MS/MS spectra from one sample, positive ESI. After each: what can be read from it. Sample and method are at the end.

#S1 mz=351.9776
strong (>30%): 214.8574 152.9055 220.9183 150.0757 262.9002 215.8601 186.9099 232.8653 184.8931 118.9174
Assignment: Likely inorganic or metal-containing ion. Confidence 0.65. It comes off at 6.2 min.

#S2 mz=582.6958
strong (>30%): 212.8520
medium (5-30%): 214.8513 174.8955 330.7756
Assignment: Likely inorganic or metal-containing ion. Confidence 0.80. It comes off at 2.3 min.

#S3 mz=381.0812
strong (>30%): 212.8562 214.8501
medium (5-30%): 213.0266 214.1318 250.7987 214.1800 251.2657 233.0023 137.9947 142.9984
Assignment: Likely inorganic or metal-containing ion. This scan alone may not settle the call. Confidence 0.63. It comes off at 2.0 min.

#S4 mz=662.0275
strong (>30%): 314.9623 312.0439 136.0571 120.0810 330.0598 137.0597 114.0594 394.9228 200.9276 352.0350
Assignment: Ion formula probably C15H24N5NaO17P3+. Confidence 0.59. It comes off at 3.2 min.
Ranked candidates for C15H24N5O17P3 [M+Na]+: 14% ADP-ribose 1''-phosphate, Nc1ncnc2c1ncn2C1OC(COP(=O)(O)OP(=O)(O)OCC2OC(OP(=O)(O)O)C(O)C2O)C(O)C1O | 11% ADP-ribose 2'-phosphate, Nc1ncnc2c1ncn2C1OC(COP(=O)(O)OP(=O)(O)OC2OC(CO)C(O)C2O)C(O)C1OP(=O)(O)O | 8% Nc1ncnc2c1ncn2C1OC(COP(=O)(O)OP(=O)(O)OCC2OC(O)C(O)C2O)C(O)C1OP(=O)(O)O | 3% Nc1ncnc2c1ncn2C1OC(COP(=O)(O)OP(=O)(O)OCC(O)C(O)C(O)C=O)C(O)C1OP(=O)(O)O | 64% other
Peak assignments: 120.0810 = C8H10N+

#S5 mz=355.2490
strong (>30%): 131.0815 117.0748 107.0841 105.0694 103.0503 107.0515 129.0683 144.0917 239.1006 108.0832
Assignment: Ion formula probably C20H35O5+. Much of the strong signal is not assigned to this ion. It comes off at 28.1 min.

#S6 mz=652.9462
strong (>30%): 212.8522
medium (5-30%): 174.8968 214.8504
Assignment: Likely inorganic or metal-containing ion. Confidence 0.80. It comes off at 2.5 min.

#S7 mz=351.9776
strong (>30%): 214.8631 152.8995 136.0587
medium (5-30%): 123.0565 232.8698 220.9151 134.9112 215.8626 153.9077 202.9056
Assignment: Likely inorganic or metal-containing ion. Confidence 0.65. It comes off at 7.1 min.

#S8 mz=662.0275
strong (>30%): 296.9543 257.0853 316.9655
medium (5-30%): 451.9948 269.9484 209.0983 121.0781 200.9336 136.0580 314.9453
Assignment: Ion formula probably C15H24N5NaO17P3+. Confidence 0.64. It comes off at 6.2 min.
Ranked candidates for C15H24N5O17P3 [M+Na]+: 15% ADP-ribose 2'-phosphate, Nc1ncnc2c1ncn2C1OC(COP(=O)(O)OP(=O)(O)OC2OC(CO)C(O)C2O)C(O)C1OP(=O)(O)O | 15% ADP-ribose 1''-phosphate, Nc1ncnc2c1ncn2C1OC(COP(=O)(O)OP(=O)(O)OCC2OC(OP(=O)(O)O)C(O)C2O)C(O)C1O | 10% Nc1ncnc2c1ncn2C1OC(COP(=O)(O)OP(=O)(O)OCC2OC(O)C(O)C2O)C(O)C1OP(=O)(O)O | 4% Nc1ncnc2c1ncn2C1OC(COP(=O)(O)OP(=O)(O)OP(=O)(O)O)C(O)C1OC1OC(CO)C(O)C1O | 4% Nc1ncnc2c1ncn2C1OC(COP(=O)(O)OP(=O)(O)OCC(O)C(O)C(O)C=O)C(O)C1OP(=O)(O)O | 52% other
Peak assignments: 296.9543 = C5H8NaO9P2+

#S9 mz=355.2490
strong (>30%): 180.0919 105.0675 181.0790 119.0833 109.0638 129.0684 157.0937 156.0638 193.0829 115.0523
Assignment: Ion formula probably C20H35O5+. This scan alone may not settle the call. Much of the strong signal is not assigned to this ion. It comes off at 27.1 min.

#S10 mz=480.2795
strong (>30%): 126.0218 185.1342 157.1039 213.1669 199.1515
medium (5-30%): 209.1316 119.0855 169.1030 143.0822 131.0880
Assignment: The ion is C26H42NO5S+. It comes off at 27.0 min.

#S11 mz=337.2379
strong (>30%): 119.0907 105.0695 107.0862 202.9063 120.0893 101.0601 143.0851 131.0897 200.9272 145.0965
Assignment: Ion formula probably C20H33O4+. Much of the strong signal is not assigned to this ion. It comes off at 32.1 min.

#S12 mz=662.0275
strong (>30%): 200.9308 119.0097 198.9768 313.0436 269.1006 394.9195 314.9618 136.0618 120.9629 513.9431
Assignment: Ion formula probably C15H24N5NaO17P3+. Confidence 0.57. It comes off at 5.0 min.
Ranked candidates for C15H24N5O17P3 [M+Na]+: 13% ADP-ribose 2'-phosphate, Nc1ncnc2c1ncn2C1OC(COP(=O)(O)OP(=O)(O)OC2OC(CO)C(O)C2O)C(O)C1OP(=O)(O)O | 10% ADP-ribose 1''-phosphate, Nc1ncnc2c1ncn2C1OC(COP(=O)(O)OP(=O)(O)OCC2OC(OP(=O)(O)O)C(O)C2O)C(O)C1O | 7% Nc1ncnc2c1ncn2C1OC(COP(=O)(O)OP(=O)(O)OCC2OC(O)C(O)C2O)C(O)C1OP(=O)(O)O | 70% other
Peak assignments: 269.1006 = C11H18NaO6+ | 198.9768 = C5H5NaO5P+ | 119.0097 = C2H3N2O4+

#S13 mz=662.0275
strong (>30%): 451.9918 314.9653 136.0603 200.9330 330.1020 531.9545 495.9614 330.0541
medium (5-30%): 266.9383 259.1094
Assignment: Ion formula probably C15H24N5NaO17P3+. Confidence 0.57. It comes off at 5.4 min.
Ranked candidates for C15H24N5O17P3 [M+Na]+: 13% ADP-ribose 1''-phosphate, Nc1ncnc2c1ncn2C1OC(COP(=O)(O)OP(=O)(O)OCC2OC(OP(=O)(O)O)C(O)C2O)C(O)C1O | 9% ADP-ribose 2'-phosphate, Nc1ncnc2c1ncn2C1OC(COP(=O)(O)OP(=O)(O)OC2OC(CO)C(O)C2O)C(O)C1OP(=O)(O)O | 6% Nc1ncnc2c1ncn2C1OC(COP(=O)(O)OP(=O)(O)OCC2OC(O)C(O)C2O)C(O)C1OP(=O)(O)O | 3% Nc1ncnc2c1ncn2C1OC(COP(=O)(O)OP(=O)(O)OCC(O)C(O)C(O)C=O)C(O)C1OP(=O)(O)O | 69% other

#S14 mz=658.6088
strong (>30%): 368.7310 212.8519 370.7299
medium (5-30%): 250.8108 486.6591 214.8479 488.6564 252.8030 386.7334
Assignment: Likely inorganic or metal-containing ion. Confidence 0.80. It comes off at 2.0 min.

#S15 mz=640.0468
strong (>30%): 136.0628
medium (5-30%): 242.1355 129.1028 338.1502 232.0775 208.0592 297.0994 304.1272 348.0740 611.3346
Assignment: Ion C15H25N5O17P3+, likely [M+H]+ of C15H24N5O17P3; structure open. Class: Purine nucleotides. Confidence 0.83. It comes off at 13.9 min.
Ranked candidates for C15H24N5O17P3 [M+H]+: 8% ADP-ribose 1''-phosphate, Nc1ncnc2c1ncn2C1OC(COP(=O)(O)OP(=O)(O)OCC2OC(OP(=O)(O)O)C(O)C2O)C(O)C1O | 7% Nc1ncnc2c1ncn2C1OC(COP(=O)(O)OP(=O)(O)OCC(O)C(O)C(O)C=O)C(O)C1OP(=O)(O)O | 4% ADP-ribose 2'-phosphate, Nc1ncnc2c1ncn2C1OC(COP(=O)(O)OP(=O)(O)OC2OC(CO)C(O)C2O)C(O)C1OP(=O)(O)O | 81% other
Peak assignments: 348.0740 = C8H20N3O8P2+ | 242.1355 = C7H20N3O6+ | 136.0628 = C5H6N5+ | 129.1028 = C6H13N2O+

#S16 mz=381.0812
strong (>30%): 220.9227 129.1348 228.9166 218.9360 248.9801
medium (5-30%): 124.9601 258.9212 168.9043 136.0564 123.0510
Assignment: Likely inorganic or metal-containing ion. Confidence 0.65. It comes off at 3.3 min.

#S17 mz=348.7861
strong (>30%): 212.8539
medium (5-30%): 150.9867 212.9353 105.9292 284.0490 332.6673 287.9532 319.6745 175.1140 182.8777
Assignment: Likely inorganic or metal-containing ion. Confidence 0.65. It comes off at 2.2 min.

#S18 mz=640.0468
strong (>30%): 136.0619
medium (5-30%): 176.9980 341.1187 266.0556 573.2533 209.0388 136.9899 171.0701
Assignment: Ion formula probably C15H25N5O17P3+. Class: Purine nucleotides. Confidence 0.81. It comes off at 15.5 min.
Ranked candidates for C15H24N5O17P3 [M+H]+: 12% ADP-ribose 2'-phosphate, Nc1ncnc2c1ncn2C1OC(COP(=O)(O)OP(=O)(O)OC2OC(CO)C(O)C2O)C(O)C1OP(=O)(O)O | 9% Nc1ncnc2c1ncn2C1OC(COP(=O)(O)OP(=O)(O)OCC2OC(O)C(O)C2O)C(O)C1OP(=O)(O)O | 6% ADP-ribose 1''-phosphate, Nc1ncnc2c1ncn2C1OC(COP(=O)(O)OP(=O)(O)OCC2OC(OP(=O)(O)O)C(O)C2O)C(O)C1O | 5% Nc1ncnc2c1ncn2C1OC(COP(=O)(O)OP(=O)(O)OCC(O)C(O)C(O)C=O)C(O)C1OP(=O)(O)O | 4% Nc1ncnc2c1ncn2C1OC(COP(=O)(OCC(O)C(O)C(O)C=O)OP(=O)(O)O)C(O)C1OP(=O)(O)O | 64% other

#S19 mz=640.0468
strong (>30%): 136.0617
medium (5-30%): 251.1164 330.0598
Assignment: Tentatively Nc1ncnc2c1ncn2C1OC(COP(=O)(O)OP(=O)(O)OCC(O)C(O)C(O)C=O)C(O)C1OP(=O)(O)O or a related isomer (C15H24N5O17P3, [M+H]+). Class: Purine nucleotides. This scan alone may not settle the call. Confidence 0.51. It comes off at 11.6 min.
Ranked candidates for C15H24N5O17P3 [M+H]+: 11% Nc1ncnc2c1ncn2C1OC(COP(=O)(O)OP(=O)(O)OCC(O)C(O)C(O)C=O)C(O)C1OP(=O)(O)O | 4% Nc1ncnc2c1ncn2C1OC(COP(=O)(O)OP(=O)(O)OCC2OC(O)C(O)C2O)C(O)C1OP(=O)(O)O | 3% ADP-ribose 2'-phosphate, Nc1ncnc2c1ncn2C1OC(COP(=O)(O)OP(=O)(O)OC2OC(CO)C(O)C2O)C(O)C1OP(=O)(O)O | 82% other
Peak assignments: 330.0598 = C9H17NO10P+ | 251.1164 = C9H20N2O4P+

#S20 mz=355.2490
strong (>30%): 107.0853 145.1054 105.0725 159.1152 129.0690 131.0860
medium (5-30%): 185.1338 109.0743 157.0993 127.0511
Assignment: Ion formula probably C20H35O5+. Much of the strong signal is not assigned to this ion. It comes off at 28.7 min.

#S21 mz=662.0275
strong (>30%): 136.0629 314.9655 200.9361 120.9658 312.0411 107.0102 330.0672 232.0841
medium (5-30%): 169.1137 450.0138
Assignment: Ion formula probably C15H24N5NaO17P3+. Class: Purine nucleotides. Confidence 0.59. It comes off at 3.9 min.
Ranked candidates for C15H24N5O17P3 [M+Na]+: 11% Nc1ncnc2c1ncn2C1OC(COP(=O)(O)OP(=O)(O)OCC2OC(O)C(O)C2O)C(O)C1OP(=O)(O)O | 9% ADP-ribose 1''-phosphate, Nc1ncnc2c1ncn2C1OC(COP(=O)(O)OP(=O)(O)OCC2OC(OP(=O)(O)O)C(O)C2O)C(O)C1O | 9% ADP-ribose 2'-phosphate, Nc1ncnc2c1ncn2C1OC(COP(=O)(O)OP(=O)(O)OC2OC(CO)C(O)C2O)C(O)C1OP(=O)(O)O | 4% Nc1ncnc2c1ncn2C1OC(COP(=O)(OCC(O)C(O)C(O)C=O)OP(=O)(O)O)C(O)C1OP(=O)(O)O | 3% Nc1ncnc2c1ncn2C1OC(COP(=O)(O)OP(=O)(O)OCC(O)C(O)C(O)C=O)C(O)C1OP(=O)(O)O | 64% other
Peak assignments: 232.0841 = C10H10N5O2+ | 200.9361 = C2H3O7P2+ | 136.0629 = C5H6N5+ | 107.0102 = C4H4NaO2+

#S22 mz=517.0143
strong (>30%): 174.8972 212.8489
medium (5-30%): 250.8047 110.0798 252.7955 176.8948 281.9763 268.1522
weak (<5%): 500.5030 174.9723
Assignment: Likely inorganic or metal-containing ion. Confidence 0.65. It comes off at 2.3 min.

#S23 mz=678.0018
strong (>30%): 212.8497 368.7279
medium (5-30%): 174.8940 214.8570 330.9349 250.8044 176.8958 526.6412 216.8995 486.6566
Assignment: Likely inorganic or metal-containing ion. Confidence 0.65. It comes off at 1.7 min.

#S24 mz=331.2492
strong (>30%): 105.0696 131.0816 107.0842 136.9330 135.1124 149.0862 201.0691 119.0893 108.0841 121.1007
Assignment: Ion formula probably C19H31N4O+. Much of the strong signal is not assigned to this ion. It comes off at 25.5 min.

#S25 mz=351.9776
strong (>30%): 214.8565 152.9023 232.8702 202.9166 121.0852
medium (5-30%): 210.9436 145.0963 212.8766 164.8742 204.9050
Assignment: Likely inorganic or metal-containing ion. Confidence 0.65. It comes off at 8.2 min.

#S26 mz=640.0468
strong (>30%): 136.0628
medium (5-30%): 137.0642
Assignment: Ion formula probably C15H25N5O17P3+. This scan alone may not settle the call. Confidence 0.70. It comes off at 12.3 min.
Peak assignments: 136.0628 = C5H6N5+

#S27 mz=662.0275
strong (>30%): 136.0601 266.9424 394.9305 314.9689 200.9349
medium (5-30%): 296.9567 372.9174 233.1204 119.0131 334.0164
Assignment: Ion C15H24N5NaO17P3+, likely [M+Na]+ of C15H24N5O17P3; structure open. Class: Purine nucleotides. Confidence 0.74. It comes off at 4.3 min.
Ranked candidates for C15H24N5O17P3 [M+Na]+: 13% ADP-ribose 2'-phosphate, Nc1ncnc2c1ncn2C1OC(COP(=O)(O)OP(=O)(O)OC2OC(CO)C(O)C2O)C(O)C1OP(=O)(O)O | 12% ADP-ribose 1''-phosphate, Nc1ncnc2c1ncn2C1OC(COP(=O)(O)OP(=O)(O)OCC2OC(OP(=O)(O)O)C(O)C2O)C(O)C1O | 9% Nc1ncnc2c1ncn2C1OC(COP(=O)(O)OP(=O)(O)OCC2OC(O)C(O)C2O)C(O)C1OP(=O)(O)O | 5% Nc1ncnc2c1ncn2C1OC(COP(=O)(O)OP(=O)(O)OP(=O)(O)OCC2OC(O)C(O)C2O)C(O)C1O | 5% Nc1ncnc2c1ncn2C1OC(COP(=O)(O)OP(=O)(O)OCC(O)C(O)C(O)C=O)C(O)C1OP(=O)(O)O | 56% other

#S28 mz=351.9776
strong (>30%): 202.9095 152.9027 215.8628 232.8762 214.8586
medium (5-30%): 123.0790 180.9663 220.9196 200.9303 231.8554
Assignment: Likely inorganic or metal-containing ion. Confidence 0.65. It comes off at 4.6 min.

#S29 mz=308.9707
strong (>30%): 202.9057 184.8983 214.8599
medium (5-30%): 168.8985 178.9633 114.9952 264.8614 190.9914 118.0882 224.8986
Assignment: Likely inorganic or metal-containing ion. Confidence 0.65. It comes off at 6.7 min.

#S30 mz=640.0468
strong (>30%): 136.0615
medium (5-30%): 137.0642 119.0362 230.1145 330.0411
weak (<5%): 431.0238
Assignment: Ion formula probably C15H25N5O17P3+. This scan alone may not settle the call. Confidence 0.68. It comes off at 14.4 min.
Peak assignments: 330.0411 = C11H14N3O5P2+ | 230.1145 = C9H16N3O4+ | 119.0362 = C5H3N4+

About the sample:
Acquired on: 6530 QTOF
Run type: blank
Data set: sildenafil 5 species in vitro 4 hours data.
